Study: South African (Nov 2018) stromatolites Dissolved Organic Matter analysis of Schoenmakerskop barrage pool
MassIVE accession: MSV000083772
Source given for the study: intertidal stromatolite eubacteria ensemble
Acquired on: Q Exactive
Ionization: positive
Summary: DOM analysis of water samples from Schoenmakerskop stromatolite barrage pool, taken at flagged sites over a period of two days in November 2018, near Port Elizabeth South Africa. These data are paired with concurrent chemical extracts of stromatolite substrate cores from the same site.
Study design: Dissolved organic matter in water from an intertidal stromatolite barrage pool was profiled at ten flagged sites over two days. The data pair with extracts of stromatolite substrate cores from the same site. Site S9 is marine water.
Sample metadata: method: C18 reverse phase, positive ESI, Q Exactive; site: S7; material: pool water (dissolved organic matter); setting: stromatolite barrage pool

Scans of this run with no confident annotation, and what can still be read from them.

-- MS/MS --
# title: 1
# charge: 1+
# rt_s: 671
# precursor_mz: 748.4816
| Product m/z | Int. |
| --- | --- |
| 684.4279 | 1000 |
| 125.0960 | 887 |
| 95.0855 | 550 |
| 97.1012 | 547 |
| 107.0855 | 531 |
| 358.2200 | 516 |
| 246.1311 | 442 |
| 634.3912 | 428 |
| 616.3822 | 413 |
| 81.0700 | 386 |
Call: Tentative formulas, best first: C42H70NO8S+ (score 0.10, explains 100%). Fragments with one fitting formula: 125.0960 C8H13O+, 107.0855 C8H11+, 97.1012 C7H13+, 95.0855 C7H11+, 81.0700 C6H9+.

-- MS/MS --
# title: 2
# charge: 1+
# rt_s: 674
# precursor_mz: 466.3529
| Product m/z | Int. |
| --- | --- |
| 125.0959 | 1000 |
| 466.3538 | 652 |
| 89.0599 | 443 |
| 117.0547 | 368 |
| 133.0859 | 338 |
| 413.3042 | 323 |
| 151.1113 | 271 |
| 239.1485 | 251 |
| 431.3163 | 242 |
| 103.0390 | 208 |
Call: Tentative composition C27H48NO5+.
Structure candidates for C27H44O5 [M+NH4]+, most likely first: 2-Deoxyecdysone, CC(C(O)CCC(C)(C)O)C1CCC2(O)C3=CC(=O)C4CC(O)CCC4(C)C3CCC12C: 14% | not listed: 86%

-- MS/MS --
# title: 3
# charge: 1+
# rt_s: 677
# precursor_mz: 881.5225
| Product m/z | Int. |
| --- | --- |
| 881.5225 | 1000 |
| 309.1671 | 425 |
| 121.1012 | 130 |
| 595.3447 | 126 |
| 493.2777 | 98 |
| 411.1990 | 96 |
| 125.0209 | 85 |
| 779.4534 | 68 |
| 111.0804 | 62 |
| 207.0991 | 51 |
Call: Tentative composition C45H78NaO15+. Another ion of the same compound would help confirm this.

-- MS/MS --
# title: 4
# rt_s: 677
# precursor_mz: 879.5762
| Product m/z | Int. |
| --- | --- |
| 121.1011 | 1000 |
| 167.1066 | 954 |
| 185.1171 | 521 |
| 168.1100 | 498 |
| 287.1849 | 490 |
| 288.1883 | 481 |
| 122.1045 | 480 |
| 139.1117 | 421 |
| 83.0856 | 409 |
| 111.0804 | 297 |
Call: Tentative composition C44H83N2O15+. Another ion of the same compound would help confirm this.

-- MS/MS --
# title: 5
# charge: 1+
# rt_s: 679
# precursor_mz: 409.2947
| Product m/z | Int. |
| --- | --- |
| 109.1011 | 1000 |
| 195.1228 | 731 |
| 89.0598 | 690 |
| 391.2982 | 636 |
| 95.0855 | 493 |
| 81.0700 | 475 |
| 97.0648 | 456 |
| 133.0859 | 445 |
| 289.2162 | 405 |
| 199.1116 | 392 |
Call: Ion C24H41O5+, likely [M+H]+ of C24H40O5; structure open. A better scan would help confirm this.

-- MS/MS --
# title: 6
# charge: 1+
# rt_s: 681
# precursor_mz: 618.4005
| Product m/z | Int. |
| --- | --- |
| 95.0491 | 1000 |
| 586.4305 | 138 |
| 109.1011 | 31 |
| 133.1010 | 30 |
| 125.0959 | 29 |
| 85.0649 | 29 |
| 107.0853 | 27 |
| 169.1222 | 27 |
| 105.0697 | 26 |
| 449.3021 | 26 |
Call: Tentative composition C35H56NO8+.

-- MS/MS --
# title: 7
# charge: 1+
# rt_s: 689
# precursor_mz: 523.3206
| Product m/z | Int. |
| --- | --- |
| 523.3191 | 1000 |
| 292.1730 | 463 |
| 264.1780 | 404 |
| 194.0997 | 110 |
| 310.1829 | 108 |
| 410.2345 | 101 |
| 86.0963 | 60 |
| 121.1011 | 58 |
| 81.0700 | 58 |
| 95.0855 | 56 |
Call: Tentative formulas, best first: C28H47N2O5S+ (score 0.78, explains 100%). Fragments with one fitting formula: 95.0855 C7H11+, 86.0963 C5H12N+, 81.0700 C6H9+.

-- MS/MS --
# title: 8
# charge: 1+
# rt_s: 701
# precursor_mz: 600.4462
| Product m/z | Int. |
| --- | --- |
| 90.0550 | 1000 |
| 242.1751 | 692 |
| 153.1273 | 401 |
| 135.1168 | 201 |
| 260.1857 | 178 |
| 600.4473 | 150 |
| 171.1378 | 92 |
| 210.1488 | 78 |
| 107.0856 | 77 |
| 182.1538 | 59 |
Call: Tentative formulas, best first: C33H62NO8+ (score 0.50, explains 97%). Fragments with one fitting formula: 171.1378 C10H19O2+, 153.1273 C10H17O+, 135.1168 C10H15+, 107.0856 C8H11+, 90.0550 C3H8NO2+.

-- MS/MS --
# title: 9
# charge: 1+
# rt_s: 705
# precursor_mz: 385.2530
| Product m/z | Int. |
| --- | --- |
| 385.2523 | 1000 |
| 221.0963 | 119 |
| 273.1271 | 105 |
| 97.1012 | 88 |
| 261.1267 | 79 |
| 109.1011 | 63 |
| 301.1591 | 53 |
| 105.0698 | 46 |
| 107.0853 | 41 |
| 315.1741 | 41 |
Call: Tentative formulas, best first: C28H33O+ (score 0.67, explains 88%). Fragments with one fitting formula: 109.1011 C8H13+, 107.0853 C8H11+, 105.0698 C8H9+, 97.1012 C7H13+.

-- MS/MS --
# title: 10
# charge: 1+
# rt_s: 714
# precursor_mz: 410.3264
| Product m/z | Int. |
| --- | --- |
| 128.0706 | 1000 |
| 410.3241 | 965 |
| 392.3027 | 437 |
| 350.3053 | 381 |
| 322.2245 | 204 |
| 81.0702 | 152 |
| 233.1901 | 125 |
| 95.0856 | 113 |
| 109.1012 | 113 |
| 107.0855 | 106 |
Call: Assigned ions: 350.3053 C22H40NO2+, 233.1901 C16H25O+, 128.0706 C6H10NO2+, 109.1012 C8H13+, 95.0856 C7H11+, 81.0702 C6H9+. Ion C24H44NO4+, likely [M+H]+ of C24H43NO4; structure open.

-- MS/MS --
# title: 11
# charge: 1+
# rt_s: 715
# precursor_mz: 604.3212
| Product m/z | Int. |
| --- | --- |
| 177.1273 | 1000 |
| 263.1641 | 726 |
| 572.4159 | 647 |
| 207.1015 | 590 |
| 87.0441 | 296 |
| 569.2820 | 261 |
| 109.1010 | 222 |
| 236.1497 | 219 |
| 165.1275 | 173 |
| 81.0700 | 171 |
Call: Fragments with one fitting formula: 165.1275 C11H17O+, 109.1010 C8H13+, 87.0441 C4H7O2+, 81.0700 C6H9+.

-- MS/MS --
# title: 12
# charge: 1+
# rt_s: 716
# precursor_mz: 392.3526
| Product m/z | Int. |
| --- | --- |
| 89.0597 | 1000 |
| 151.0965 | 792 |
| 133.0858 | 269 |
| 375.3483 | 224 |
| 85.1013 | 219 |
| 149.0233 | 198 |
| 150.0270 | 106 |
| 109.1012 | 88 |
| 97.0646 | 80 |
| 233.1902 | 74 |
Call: Tentative composition C25H46NO2+. A better scan would help confirm this.

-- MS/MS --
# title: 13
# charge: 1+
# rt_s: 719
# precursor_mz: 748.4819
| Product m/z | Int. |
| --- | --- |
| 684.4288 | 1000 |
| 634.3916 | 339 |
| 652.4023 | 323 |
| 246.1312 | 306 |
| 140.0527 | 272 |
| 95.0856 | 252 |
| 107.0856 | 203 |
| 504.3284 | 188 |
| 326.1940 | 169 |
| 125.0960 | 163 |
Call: Fragments with one fitting formula: 125.0960 C8H13O+, 107.0856 C8H11+, 95.0856 C7H11+.

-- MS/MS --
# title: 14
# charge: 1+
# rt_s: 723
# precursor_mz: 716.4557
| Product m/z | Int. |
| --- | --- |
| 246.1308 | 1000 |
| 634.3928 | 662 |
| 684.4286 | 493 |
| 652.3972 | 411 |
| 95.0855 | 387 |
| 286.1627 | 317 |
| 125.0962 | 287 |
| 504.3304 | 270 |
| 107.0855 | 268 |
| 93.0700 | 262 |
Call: Precursor loses CH4O to 684.4286. Fragments with one fitting formula: 125.0962 C8H13O+, 107.0855 C8H11+, 95.0855 C7H11+, 93.0700 C7H9+.

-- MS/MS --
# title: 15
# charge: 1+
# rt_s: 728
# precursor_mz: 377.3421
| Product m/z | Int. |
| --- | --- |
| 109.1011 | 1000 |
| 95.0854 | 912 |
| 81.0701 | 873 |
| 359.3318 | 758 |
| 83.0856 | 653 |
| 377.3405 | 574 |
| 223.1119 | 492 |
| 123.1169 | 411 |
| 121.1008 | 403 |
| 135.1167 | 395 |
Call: Peaks explained: 109.1011 C8H13+, 95.0854 C7H11+, 81.0701 C6H9+. Probably FA 25:3, C25H44O2, as [M+H]+.
